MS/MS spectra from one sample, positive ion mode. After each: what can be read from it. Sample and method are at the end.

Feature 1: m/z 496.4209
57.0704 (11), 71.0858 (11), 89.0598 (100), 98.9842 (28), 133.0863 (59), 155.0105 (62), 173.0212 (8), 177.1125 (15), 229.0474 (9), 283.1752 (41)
Tentatively 3,6,9,12,15,18-Hexaoxadotriacontan-1-ol, CCCCCCCCCCCCCCOCCOCCOCCOCCOCCOCCO or a related isomer (C26H54O7, [M+NH4]+). Observed at 6.6 min.
Possible structures for C26H54O7 [M+NH4]+ (probability): 0.54 3,6,9,12,15,18-Hexaoxadotriacontan-1-ol, CCCCCCCCCCCCCCOCCOCCOCCOCCOCCOCCO | 0.04 CCCCCCCCCCCCCCC(O)COCCOCCOCCOCCOCCO | 0.42 not listed
Annotated peaks: m/z 57.0704 C4H9+ | m/z 71.0858 C5H11+ | m/z 283.1752 C12H27O7+

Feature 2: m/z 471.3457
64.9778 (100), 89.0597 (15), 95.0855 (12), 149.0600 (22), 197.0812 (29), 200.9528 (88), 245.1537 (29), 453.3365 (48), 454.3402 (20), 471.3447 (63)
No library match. Formula: undetermined. Losses from the precursor: H2O to 453.3365. Low-mass fragments fit 95.0855 C7H11+, 89.0597 C4H9O2+. Commonly read as 89.0597 (polyethylene glycol unit), though other structures fit. Observed at 6.6 min.

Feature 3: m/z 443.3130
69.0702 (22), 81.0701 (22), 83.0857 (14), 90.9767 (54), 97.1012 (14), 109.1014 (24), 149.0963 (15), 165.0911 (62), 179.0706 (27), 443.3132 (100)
Best ion formula, uncertain: C26H44NaO4+. This scan alone may not settle the call. Observed at 6.5 min.
Annotated peaks: m/z 69.0702 C5H9+ | m/z 81.0701 C6H9+ | m/z 83.0857 C6H11+ | m/z 97.1012 C7H13+ | m/z 109.1014 C8H13+ | m/z 149.0963 C10H13O+ | m/z 165.0911 C10H13O2+ | m/z 179.0706 C10H11O3+ | m/z 443.3132 C26H44NaO4+ (precursor)

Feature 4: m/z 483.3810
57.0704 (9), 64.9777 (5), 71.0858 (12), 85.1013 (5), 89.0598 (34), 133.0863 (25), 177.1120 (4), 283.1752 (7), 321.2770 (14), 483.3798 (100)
Best ion formula, uncertain: C30H52NaO3+. This scan alone may not settle the call. Observed at 6.6 min.
Annotated peaks: m/z 57.0704 C4H9+ | m/z 71.0858 C5H11+ | m/z 85.1013 C6H13+ | m/z 321.2770 C19H38NaO2+ | m/z 483.3798 C30H52NaO3+ (precursor)

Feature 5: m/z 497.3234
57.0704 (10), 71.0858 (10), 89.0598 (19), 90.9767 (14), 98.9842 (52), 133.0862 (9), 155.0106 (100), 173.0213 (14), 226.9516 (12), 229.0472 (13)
Ion C24H50O8P+, likely [M+H]+ of C24H49O8P; structure open. Observed at 6.5 min.
Annotated peaks: m/z 57.0704 C4H9+ | m/z 71.0858 C5H11+ | m/z 89.0598 C4H9O2+ | m/z 98.9842 H4O4P+ | m/z 133.0862 C6H13O3+ | m/z 155.0106 C3H8O5P+ | m/z 173.0213 C3H10O6P+ | m/z 229.0472 C6H14O7P+

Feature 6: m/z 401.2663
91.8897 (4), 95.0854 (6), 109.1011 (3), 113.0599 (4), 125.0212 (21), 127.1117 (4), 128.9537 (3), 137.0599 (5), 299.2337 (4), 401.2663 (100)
Best ion formula, uncertain: C23H38NaO4+. Observed at 6.6 min.
Annotated peaks: m/z 95.0854 C7H11+ | m/z 109.1011 C8H13+ | m/z 113.0599 C6H9O2+ | m/z 125.0212 C4H6NaO3+ | m/z 127.1117 C8H15O+ | m/z 137.0599 C8H9O2+ | m/z 401.2663 C23H38NaO4+ (precursor)

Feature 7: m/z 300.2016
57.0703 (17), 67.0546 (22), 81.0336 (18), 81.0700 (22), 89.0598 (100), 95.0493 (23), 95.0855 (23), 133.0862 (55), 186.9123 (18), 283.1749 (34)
Best ion formula, uncertain: C12H30NO7+. Observed at 6.5 min.
Possible structures for C12H26O7 [M+NH4]+ (probability): 0.26 Hexaethylene glycol, OCCOCCOCCOCCOCCOCCO | 0.74 not listed
Annotated peaks: m/z 57.0703 C4H9+ | m/z 67.0546 C5H7+ | m/z 81.0336 C5H5O+ | m/z 81.0700 C6H9+ | m/z 89.0598 C4H9O2+ | m/z 95.0493 C6H7O+ | m/z 95.0855 C7H11+ | m/z 133.0862 C6H13O3+ | m/z 283.1749 C12H27O7+

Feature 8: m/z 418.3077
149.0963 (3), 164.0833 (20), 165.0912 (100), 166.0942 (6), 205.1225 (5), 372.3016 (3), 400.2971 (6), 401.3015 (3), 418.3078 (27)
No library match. Candidate ion formulas, none certain: C24H40N3O3+ (score 0.65, explains 86%). Top candidate: [M+H]+ of C24H39N3O3. Under C24H40N3O3+: assigned ions: 400.2971 C24H38N3O2+, 205.1225 C13H17O2+, 165.0912 C10H13O2+. Observed at 6.5 min.

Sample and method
Species: Homo sapiens
Instrument: Q Exactive
Study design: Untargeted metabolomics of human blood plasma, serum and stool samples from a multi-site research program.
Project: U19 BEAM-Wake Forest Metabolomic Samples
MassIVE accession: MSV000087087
